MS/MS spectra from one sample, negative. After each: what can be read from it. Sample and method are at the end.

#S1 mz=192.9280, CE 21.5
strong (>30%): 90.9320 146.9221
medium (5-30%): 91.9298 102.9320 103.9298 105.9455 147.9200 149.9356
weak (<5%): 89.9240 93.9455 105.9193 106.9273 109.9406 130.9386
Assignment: Likely inorganic or metal-containing ion. Estimated probability 0.80. RT = 98 s

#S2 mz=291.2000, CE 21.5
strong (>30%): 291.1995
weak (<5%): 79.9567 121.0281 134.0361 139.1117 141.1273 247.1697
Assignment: Best ion formula, uncertain: C15H31O3S-. RT = 100 s

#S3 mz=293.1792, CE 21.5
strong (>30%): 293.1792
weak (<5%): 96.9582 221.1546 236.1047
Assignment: C14H29O4S-; most likely C14H30O4S as [M-H]-. No structure assigned. RT = 100 s

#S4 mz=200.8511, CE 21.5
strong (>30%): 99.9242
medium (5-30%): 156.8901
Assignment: Likely inorganic or metal-containing ion. This scan alone may not settle the call. Estimated probability 0.78. The spectrum may be mixed. RT = 104 s

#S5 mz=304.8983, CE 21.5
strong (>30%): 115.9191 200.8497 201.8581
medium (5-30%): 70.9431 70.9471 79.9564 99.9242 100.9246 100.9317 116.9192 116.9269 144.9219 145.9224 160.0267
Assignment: Likely inorganic or metal-containing ion. Estimated probability 0.80. The spectrum may be mixed. RT = 99 s

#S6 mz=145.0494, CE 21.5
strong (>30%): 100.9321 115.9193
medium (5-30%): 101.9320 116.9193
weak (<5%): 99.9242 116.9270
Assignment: Likely inorganic or metal-containing ion. Estimated probability 0.80. The spectrum may be mixed. RT = 105 s

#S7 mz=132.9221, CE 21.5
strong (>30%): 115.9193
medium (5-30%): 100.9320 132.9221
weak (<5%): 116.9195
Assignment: Likely inorganic or metal-containing ion. This scan alone may not settle the call. Estimated probability 0.78. RT = 100 s

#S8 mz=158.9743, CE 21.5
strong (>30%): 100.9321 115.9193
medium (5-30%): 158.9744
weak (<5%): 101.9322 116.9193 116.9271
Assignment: Likely inorganic or metal-containing ion. Estimated probability 0.80. RT = 100 s

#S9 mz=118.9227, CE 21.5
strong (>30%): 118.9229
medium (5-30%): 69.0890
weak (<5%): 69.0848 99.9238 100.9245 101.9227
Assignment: Likely inorganic or metal-containing ion. This scan alone may not settle the call. Estimated probability 0.78. RT = 97 s

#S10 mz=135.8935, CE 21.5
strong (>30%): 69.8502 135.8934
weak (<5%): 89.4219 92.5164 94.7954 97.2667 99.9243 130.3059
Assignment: Likely inorganic or metal-containing ion. This scan alone may not settle the call. Estimated probability 0.78. RT = 101 s

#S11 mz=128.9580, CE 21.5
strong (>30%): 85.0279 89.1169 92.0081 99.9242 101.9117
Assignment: Likely inorganic or metal-containing ion. This scan alone may not settle the call. Estimated probability 0.78. The spectrum may be mixed. RT = 102 s

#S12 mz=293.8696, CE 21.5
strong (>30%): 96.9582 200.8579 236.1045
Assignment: Likely inorganic or metal-containing ion. Estimated probability 0.80. The spectrum may be mixed. RT = 99 s

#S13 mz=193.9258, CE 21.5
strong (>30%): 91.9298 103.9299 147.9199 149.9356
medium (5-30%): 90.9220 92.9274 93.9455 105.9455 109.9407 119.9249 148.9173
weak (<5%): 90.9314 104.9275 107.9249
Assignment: Likely inorganic or metal-containing ion. Estimated probability 0.80. RT = 98 s

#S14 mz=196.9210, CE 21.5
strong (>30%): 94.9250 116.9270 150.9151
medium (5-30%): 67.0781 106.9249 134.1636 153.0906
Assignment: Likely inorganic or metal-containing ion. This scan alone may not settle the call. Estimated probability 0.78. RT = 96 s

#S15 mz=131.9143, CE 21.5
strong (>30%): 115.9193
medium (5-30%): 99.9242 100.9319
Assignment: Likely inorganic or metal-containing ion. This scan alone may not settle the call. Estimated probability 0.78. RT = 99 s

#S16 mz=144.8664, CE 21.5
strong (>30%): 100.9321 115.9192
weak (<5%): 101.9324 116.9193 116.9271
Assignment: Likely inorganic or metal-containing ion. Estimated probability 0.80. The spectrum may be mixed. RT = 96 s

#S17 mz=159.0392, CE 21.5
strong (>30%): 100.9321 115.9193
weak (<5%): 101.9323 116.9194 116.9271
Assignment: Likely inorganic or metal-containing ion. Estimated probability 0.80. The spectrum may be mixed. RT = 102 s

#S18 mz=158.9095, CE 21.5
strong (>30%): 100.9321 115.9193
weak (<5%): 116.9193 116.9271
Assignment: Likely inorganic or metal-containing ion. Estimated probability 0.80. The spectrum may be mixed. RT = 99 s

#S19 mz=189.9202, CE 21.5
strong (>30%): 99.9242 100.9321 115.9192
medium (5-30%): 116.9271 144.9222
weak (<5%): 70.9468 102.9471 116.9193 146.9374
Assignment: Likely inorganic or metal-containing ion. Estimated probability 0.80. RT = 98 s

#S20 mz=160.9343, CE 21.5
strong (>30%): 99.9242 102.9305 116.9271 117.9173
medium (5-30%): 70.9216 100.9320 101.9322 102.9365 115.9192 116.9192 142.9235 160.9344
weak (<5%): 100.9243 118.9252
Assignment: Likely inorganic or metal-containing ion. Estimated probability 0.80. The spectrum may be mixed. RT = 103 s

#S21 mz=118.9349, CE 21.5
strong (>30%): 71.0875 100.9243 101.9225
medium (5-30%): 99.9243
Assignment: Likely inorganic or metal-containing ion. Estimated probability 0.80. The spectrum may be mixed. RT = 99 s

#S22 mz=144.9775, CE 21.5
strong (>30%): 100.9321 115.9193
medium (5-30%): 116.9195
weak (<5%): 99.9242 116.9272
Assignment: Likely inorganic or metal-containing ion. Estimated probability 0.80. The spectrum may be mixed. RT = 98 s

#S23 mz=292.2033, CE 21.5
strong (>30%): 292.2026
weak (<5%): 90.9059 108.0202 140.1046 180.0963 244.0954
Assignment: Best ion formula, uncertain: C15H31O3S-. What was isolated is the M+1 isotope of that ion. RT = 101 s

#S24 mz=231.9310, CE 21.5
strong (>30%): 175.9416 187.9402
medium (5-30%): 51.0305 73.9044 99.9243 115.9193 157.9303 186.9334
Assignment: Likely inorganic or metal-containing ion. Estimated probability 0.80. RT = 99 s

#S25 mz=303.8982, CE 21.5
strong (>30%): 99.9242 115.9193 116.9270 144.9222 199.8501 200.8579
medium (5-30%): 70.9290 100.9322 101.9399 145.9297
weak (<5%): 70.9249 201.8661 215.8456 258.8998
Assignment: Likely inorganic or metal-containing ion. Estimated probability 0.80. RT = 98 s

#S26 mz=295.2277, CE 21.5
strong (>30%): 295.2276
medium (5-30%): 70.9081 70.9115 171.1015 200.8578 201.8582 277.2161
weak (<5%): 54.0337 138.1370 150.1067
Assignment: Mass differences fit H2O to 277.2161. Composition C18H31O3-; not identified further. The spectrum may be mixed. RT = 97 s

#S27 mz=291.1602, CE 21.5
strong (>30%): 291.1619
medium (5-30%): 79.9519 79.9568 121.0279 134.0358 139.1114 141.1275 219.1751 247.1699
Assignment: Mass differences fit CO2 to 247.1699. Best ion formula, uncertain: C17H23O4-. This scan alone may not settle the call. The spectrum may be mixed. RT = 104 s

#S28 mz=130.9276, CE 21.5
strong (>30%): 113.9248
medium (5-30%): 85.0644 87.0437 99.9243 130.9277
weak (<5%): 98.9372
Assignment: Likely inorganic or metal-containing ion. Estimated probability 0.80. RT = 100 s

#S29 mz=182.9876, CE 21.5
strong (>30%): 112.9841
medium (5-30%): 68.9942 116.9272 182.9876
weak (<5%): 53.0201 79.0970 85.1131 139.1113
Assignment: Likely inorganic or metal-containing ion. Estimated probability 0.80. RT = 97 s

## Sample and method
Organism: Solanum lycopersicum
Instrument: Thermo Q Exactive Plus Orbitrap
Run details: treatment: hypoxia (48 h waterlogging); method: C30 reversed phase, negative mode; strain: Moneymaker; material: roots; extract: isopropanol/chloroform/methanol lipid extraction; chromatography: Reversed phase; Thermo Accucore C30 (150 x 2.1mm,2.6um)
Dataset: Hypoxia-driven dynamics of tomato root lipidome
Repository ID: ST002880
